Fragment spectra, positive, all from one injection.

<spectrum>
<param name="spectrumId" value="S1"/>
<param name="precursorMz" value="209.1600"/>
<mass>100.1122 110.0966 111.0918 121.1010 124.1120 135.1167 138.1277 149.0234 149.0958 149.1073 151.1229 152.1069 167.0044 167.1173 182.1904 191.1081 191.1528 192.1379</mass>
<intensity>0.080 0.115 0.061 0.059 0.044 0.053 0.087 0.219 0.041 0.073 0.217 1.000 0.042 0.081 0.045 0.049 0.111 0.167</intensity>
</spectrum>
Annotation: No confident formula. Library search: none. RT = 5031 s

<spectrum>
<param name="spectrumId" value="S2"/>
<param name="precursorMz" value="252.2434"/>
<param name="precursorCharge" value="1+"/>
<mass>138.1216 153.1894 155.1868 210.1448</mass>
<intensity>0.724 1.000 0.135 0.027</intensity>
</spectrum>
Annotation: Ion formula C15H30N3+; adduct and structure open. A better scan would help confirm this. Much of the strong signal is not assigned to this ion. RT = 5040 s

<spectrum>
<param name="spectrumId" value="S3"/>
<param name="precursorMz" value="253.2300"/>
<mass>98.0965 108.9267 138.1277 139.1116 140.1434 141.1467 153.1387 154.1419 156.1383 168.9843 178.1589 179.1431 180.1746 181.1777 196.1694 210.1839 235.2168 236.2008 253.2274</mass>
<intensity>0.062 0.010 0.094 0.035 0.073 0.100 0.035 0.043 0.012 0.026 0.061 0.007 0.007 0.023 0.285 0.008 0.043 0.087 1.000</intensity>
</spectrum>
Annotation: No confident formula. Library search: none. RT = 5032 s

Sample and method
Species: Homo sapiens
Mass spectrometer: LTQ Orbitrap Velos
Study design: Lipidomics of primary human airway epithelial cells infected with icMERS-CoV or mock-infected, sampled over a 0-48 h time course. The study asks how the host lipid profile changes during coronavirus infection.
This injection: material: primary human airway epithelial cells; method: lipidomics LC-MS/MS positive mode, HSS T3 column, LTQ Orbitrap Velos; treatment: mock infection; time: 24 h
Title: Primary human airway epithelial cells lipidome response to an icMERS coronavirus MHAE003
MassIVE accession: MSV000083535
